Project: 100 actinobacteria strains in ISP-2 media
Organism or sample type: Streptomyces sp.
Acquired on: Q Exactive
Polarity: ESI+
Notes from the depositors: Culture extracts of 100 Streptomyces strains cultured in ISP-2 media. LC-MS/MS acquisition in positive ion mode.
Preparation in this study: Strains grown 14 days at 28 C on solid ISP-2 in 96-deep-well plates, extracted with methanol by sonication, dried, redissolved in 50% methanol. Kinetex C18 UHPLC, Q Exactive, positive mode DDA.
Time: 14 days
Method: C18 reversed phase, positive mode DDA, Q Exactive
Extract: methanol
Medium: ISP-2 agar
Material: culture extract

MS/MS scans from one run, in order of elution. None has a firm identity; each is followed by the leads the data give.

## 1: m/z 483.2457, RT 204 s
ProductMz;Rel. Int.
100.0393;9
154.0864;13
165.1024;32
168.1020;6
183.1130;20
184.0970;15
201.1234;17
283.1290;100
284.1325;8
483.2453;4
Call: Tentative composition C22H35N4O8+.
Peak assignments: 483.2453 C22H35N4O8+ precursor; 283.1290 C13H19N2O5+; 184.0970 C9H14NO3+; 183.1130 C9H15N2O2+; 168.1020 C9H14NO2+; 165.1024 C9H13N2O+; 154.0864 C8H12NO2+; 100.0393 C4H6NO2+

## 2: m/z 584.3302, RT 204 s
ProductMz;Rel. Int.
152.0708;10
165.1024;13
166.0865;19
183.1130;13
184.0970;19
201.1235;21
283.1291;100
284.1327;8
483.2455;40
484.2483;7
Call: C27H46N5O9+; most likely C27H45N5O9 as [M+H]+. No structure assigned.
Peak assignments: 483.2455 C22H35N4O8+; 283.1291 C13H19N2O5+; 184.0970 C9H14NO3+; 183.1130 C9H15N2O2+; 166.0865 C9H12NO2+; 165.1024 C9H13N2O+; 152.0708 C8H10NO2+

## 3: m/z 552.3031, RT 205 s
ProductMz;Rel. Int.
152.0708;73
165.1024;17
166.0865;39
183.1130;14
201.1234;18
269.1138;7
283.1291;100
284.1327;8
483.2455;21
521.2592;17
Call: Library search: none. Formula candidates: C26H42N5O8+ 0.24. Low-mass fragments fit 166.0865 C9H12NO2+, 165.1024 C9H13N2O+, 152.0708 C8H10NO2+.

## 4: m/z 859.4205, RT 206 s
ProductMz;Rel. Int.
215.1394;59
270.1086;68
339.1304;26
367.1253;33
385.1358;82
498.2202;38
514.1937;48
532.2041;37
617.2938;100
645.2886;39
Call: Tentative composition C40H59N8O13+.
Peak assignments: 645.2886 C30H41N6O10+; 270.1086 C11H16N3O5+; 215.1394 C10H19N2O3+

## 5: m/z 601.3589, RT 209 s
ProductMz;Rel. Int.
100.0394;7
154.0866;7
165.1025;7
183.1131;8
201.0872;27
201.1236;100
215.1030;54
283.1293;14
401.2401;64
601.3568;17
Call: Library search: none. No confident formula. Low-mass fragments fit 165.1025 C9H13N2O+, 154.0866 C8H12NO2+, 100.0394 C4H6NO2+.

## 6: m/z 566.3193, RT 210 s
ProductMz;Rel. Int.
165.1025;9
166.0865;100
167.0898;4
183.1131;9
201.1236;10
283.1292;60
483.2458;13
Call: Tentative composition C27H44N5O8+. This ion alone may not settle the call.
Peak assignments: 483.2458 C22H35N4O8+; 283.1292 C13H19N2O5+; 183.1131 C9H15N2O2+; 166.0865 C9H12NO2+; 165.1025 C9H13N2O+

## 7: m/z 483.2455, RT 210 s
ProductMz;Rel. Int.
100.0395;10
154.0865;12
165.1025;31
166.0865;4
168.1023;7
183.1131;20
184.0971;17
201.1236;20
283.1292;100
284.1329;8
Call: Tentative composition C22H35N4O8+.
Peak assignments: 283.1292 C13H19N2O5+; 184.0971 C9H14NO3+; 183.1131 C9H15N2O2+; 168.1023 C9H14NO2+; 166.0865 C9H12NO2+; 165.1025 C9H13N2O+; 154.0865 C8H12NO2+; 100.0395 C4H6NO2+

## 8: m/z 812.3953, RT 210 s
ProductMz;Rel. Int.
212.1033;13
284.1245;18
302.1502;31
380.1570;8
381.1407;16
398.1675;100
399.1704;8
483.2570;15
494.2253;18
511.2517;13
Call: C38H54N9O11+; most likely C38H53N9O11 as [M+H]+. No structure assigned.
Peak assignments: 511.2517 C22H35N6O8+; 483.2570 C21H35N6O7+; 302.1502 C16H20N3O3+; 284.1245 C12H18N3O5+; 212.1033 C9H14N3O3+

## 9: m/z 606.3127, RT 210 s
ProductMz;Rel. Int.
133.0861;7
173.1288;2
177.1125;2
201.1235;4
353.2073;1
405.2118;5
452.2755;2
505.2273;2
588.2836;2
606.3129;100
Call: Tentative composition C27H45N5NaO9+. This ion alone may not settle the call.
Peak assignments: 606.3129 C27H45N5NaO9+ precursor; 505.2273 C22H34N4NaO8+; 452.2755 C23H38N3O6+; 353.2073 C18H29N2O5+; 177.1125 C8H17O4+; 173.1288 C8H17N2O2+; 133.0861 C6H13O3+

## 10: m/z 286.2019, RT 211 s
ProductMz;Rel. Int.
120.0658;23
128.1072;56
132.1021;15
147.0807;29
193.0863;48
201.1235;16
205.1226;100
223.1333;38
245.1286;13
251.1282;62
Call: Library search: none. No confident formula. Low-mass fragments fit 132.1021 C6H14NO2+, 128.1072 C7H14NO+, 120.0658 C4H10NO3+.

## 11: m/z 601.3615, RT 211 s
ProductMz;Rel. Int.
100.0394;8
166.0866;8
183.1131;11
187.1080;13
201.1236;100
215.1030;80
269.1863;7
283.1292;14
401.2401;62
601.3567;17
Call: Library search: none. No confident formula. Low-mass fragments fit 166.0866 C9H12NO2+, 100.0394 C4H6NO2+.

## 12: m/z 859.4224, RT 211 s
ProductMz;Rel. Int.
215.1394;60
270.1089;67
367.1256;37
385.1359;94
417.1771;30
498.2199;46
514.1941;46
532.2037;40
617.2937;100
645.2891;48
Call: Tentative composition C40H59N8O13+.
Peak assignments: 514.1941 C24H28N5O8+; 270.1089 C11H16N3O5+; 215.1394 C10H19N2O3+

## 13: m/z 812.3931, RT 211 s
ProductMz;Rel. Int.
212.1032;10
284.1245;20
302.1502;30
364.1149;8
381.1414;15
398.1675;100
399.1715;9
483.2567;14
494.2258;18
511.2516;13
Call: C38H54N9O11+; most likely C38H53N9O11 as [M+H]+. No structure assigned.
Peak assignments: 511.2516 C22H35N6O8+; 302.1502 C16H20N3O3+; 284.1245 C12H18N3O5+; 212.1032 C9H14N3O3+

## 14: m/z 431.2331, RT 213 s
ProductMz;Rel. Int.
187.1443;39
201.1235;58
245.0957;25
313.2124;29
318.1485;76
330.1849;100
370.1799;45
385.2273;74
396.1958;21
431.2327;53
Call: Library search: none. Formula candidates: C19H35N4O5S+ 0.28. Neutral losses: H2O + NH3 to 396.1958, CH2O2 to 385.2273.

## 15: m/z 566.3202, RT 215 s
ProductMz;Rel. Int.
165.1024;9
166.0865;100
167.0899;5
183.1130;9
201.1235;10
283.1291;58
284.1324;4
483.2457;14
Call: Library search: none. Formula candidates: C25H49N3O9P+ 0.72. Under C25H49N3O9P+: assigned ions: 483.2457 C20H40N2O9P+, 283.1291 C13H19N2O5+, 183.1130 C9H15N2O2+, 166.0865 C9H12NO2+, 165.1024 C9H13N2O+.

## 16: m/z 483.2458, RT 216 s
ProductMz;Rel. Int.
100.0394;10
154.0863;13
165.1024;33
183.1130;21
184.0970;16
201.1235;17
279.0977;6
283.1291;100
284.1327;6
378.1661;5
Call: Tentative composition C22H35N4O8+.
Peak assignments: 378.1661 C18H24N3O6+; 283.1291 C13H19N2O5+; 279.0977 C13H15N2O5+; 184.0970 C9H14NO3+; 183.1130 C9H15N2O2+; 165.1024 C9H13N2O+; 154.0863 C8H12NO2+; 100.0394 C4H6NO2+

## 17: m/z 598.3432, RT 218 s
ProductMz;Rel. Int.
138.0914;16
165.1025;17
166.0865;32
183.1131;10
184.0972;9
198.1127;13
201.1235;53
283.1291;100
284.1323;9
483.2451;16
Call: Tentative composition C26H49N5NaO9+. This ion alone may not settle the call.
Peak assignments: 283.1291 C13H19N2O5+; 198.1127 C10H16NO3+; 184.0972 C9H14NO3+; 183.1131 C9H15N2O2+; 166.0865 C9H12NO2+; 165.1025 C9H13N2O+; 138.0914 C8H12NO+

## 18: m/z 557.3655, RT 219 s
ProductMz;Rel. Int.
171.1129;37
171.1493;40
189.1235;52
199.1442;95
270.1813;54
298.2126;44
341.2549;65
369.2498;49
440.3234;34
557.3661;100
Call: C26H49N6O7+; most likely C26H48N6O7 as [M+H]+. No structure assigned.
Peak assignments: 557.3661 C26H49N6O7+ precursor; 440.3234 C22H42N5O4+; 369.2498 C18H33N4O4+; 341.2549 C17H33N4O3+; 298.2126 C15H28N3O3+; 270.1813 C13H24N3O3+; 199.1442 C10H19N2O2+; 189.1235 C8H17N2O3+; 171.1493 C9H19N2O+; 171.1129 C8H15N2O2+

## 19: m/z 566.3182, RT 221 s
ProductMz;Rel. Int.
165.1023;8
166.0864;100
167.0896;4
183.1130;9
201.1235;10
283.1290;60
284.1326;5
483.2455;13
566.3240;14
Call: Tentative composition C25H45N5NaO8+. This ion alone may not settle the call.
Peak assignments: 283.1290 C13H19N2O5+; 183.1130 C9H15N2O2+; 166.0864 C9H12NO2+; 165.1023 C9H13N2O+

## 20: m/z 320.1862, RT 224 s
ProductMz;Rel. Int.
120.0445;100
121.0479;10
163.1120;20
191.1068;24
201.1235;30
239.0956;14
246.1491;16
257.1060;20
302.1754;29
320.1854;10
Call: Composition C18H26NO4+; not identified further.
Structure candidates, most likely first: CC(CC(C)C(O)C(C)C(=O)O)C(O)CC(=O)c1ccc(N)cc1 as [M+H-H2O]+: 0.30; CC1CC(C)C(C(C)C(=O)O)OC1CC(=O)c1ccc(N)cc1 as [M+H]+: 0.08; CC(=CC(C)CC(C)C(O)CC(=O)c1ccc(N)cc1)C(=O)O as [M+H]+: 0.06; something else: 0.56
Peak assignments: 320.1854 C18H26NO4+ precursor; 302.1754 C18H24NO3+; 246.1491 C15H20NO2+; 191.1068 C12H15O2+; 163.1120 C11H15O+; 120.0445 C7H6NO+

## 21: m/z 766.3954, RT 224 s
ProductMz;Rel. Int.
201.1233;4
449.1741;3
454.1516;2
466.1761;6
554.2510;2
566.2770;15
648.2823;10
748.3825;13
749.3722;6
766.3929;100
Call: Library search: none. No confident formula.

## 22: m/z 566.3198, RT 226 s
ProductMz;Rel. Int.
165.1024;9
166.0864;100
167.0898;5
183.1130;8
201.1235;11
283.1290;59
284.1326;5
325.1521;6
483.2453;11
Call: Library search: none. Formula candidates: C25H49N3O9P+ 0.12. Low-mass fragments fit 166.0864 C9H12NO2+, 165.1024 C9H13N2O+.

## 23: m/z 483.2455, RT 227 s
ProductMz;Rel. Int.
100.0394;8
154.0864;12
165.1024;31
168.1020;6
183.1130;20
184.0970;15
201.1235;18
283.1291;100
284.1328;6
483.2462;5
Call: Tentative composition C22H35N4O8+.
Peak assignments: 483.2462 C22H35N4O8+ precursor; 283.1291 C13H19N2O5+; 184.0970 C9H14NO3+; 183.1130 C9H15N2O2+; 168.1020 C9H14NO2+; 165.1024 C9H13N2O+; 154.0864 C8H12NO2+; 100.0394 C4H6NO2+

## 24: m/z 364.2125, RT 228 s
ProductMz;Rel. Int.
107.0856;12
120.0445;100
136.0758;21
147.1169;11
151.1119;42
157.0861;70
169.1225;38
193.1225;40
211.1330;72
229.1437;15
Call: [M+H]+ of C20H29NO5; a weak lead is CC(C=CC(=O)O)C(O)C(C)CC(C)C(O)CC(=O)c1ccc(N)cc1 or something close to it.
Structure candidates for C20H29NO5 [M+H]+, most likely first: CC(C=CC(=O)O)C(O)C(C)CC(C)C(O)CC(=O)c1ccc(N)cc1: 0.14; something else: 0.86
Peak assignments: 229.1437 C12H21O4+; 211.1330 C12H19O3+; 193.1225 C12H17O2+; 169.1225 C10H17O2+; 157.0861 C8H13O3+; 151.1119 C10H15O+; 147.1169 C11H15+; 136.0758 C8H10NO+; 120.0445 C7H6NO+; 107.0856 C8H11+

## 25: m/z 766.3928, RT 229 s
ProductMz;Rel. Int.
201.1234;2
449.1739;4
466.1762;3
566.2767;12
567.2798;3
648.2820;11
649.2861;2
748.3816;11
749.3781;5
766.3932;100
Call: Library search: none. No confident formula. Neutral losses: H2O to 748.3816.

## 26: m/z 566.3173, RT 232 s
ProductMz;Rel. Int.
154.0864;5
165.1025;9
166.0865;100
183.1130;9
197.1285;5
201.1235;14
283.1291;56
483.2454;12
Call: Tentative composition C25H45N5NaO8+. This ion alone may not settle the call.
Peak assignments: 283.1291 C13H19N2O5+; 197.1285 C10H17N2O2+; 183.1130 C9H15N2O2+; 166.0865 C9H12NO2+; 165.1025 C9H13N2O+; 154.0864 C8H12NO2+

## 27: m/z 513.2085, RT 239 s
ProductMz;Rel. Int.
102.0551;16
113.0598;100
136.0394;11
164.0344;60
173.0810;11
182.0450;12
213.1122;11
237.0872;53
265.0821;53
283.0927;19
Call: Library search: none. Formula candidates: C23H33N2O11+ 0.41. Low-mass fragments fit 173.0810 C8H13O4+, 113.0598 C6H9O2+, 102.0551 C4H8NO2+.

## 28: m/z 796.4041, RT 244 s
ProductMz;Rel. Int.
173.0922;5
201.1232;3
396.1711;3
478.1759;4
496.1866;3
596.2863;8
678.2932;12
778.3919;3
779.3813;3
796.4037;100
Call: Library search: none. No confident formula. Neutral losses: H2O to 778.3919. Low-mass fragments fit 173.0922 C7H13N2O3+.

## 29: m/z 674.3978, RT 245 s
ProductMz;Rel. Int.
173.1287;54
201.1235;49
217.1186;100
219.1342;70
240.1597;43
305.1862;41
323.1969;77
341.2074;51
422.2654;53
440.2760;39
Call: C31H56N5O11+; most likely C31H55N5O11 as [M+H]+. No structure assigned.
Peak assignments: 440.2760 C22H38N3O6+; 422.2654 C22H36N3O5+; 341.2074 C17H29N2O5+; 323.1969 C17H27N2O4+; 305.1862 C17H25N2O3+; 240.1597 C13H22NO3+; 219.1342 C9H19N2O4+; 217.1186 C9H17N2O4+; 173.1287 C8H17N2O2+

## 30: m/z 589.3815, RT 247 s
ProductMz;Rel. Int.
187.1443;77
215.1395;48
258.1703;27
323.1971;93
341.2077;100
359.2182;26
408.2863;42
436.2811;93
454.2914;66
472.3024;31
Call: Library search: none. Formula candidates: C28H53N4O9+ 0.36.

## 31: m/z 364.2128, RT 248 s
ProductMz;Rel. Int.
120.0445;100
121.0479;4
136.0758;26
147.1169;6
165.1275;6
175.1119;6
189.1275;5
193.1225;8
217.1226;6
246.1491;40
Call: [M+H]+ of C20H29NO5; best candidate, uncertain: CC(C=CC(=O)O)C(O)C(C)CC(C)C(O)CC(=O)c1ccc(N)cc1. Likely class: Fatty Acyls.
Structure candidates for C20H29NO5 [M+H]+, most likely first: CC(C=CC(=O)O)C(O)C(C)CC(C)C(O)CC(=O)c1ccc(N)cc1: 0.68; something else: 0.32
Peak assignments: 246.1491 C15H20NO2+; 217.1226 C14H17O2+; 193.1225 C12H17O2+; 189.1275 C13H17O+; 175.1119 C12H15O+; 165.1275 C11H17O+; 147.1169 C11H15+; 136.0758 C8H10NO+; 120.0445 C7H6NO+

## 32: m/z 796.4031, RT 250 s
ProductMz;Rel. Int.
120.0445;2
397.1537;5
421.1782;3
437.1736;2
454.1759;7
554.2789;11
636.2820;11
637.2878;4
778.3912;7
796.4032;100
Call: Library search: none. No confident formula. Neutral losses: H2O to 778.3912.

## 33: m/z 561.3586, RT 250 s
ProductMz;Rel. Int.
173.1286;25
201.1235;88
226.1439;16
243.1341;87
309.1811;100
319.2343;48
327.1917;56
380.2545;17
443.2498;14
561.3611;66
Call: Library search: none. No confident formula. Low-mass fragments fit 173.1286 C8H17N2O2+.

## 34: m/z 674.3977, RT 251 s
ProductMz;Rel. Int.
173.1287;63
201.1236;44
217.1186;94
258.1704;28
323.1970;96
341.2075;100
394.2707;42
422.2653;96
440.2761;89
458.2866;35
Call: C31H56N5O11+; most likely C31H55N5O11 as [M+H]+. No structure assigned.
Peak assignments: 458.2866 C22H40N3O7+; 440.2761 C22H38N3O6+; 422.2653 C22H36N3O5+; 394.2707 C21H36N3O4+; 341.2075 C17H29N2O5+; 323.1970 C17H27N2O4+; 258.1704 C13H24NO4+; 217.1186 C9H17N2O4+; 173.1287 C8H17N2O2+
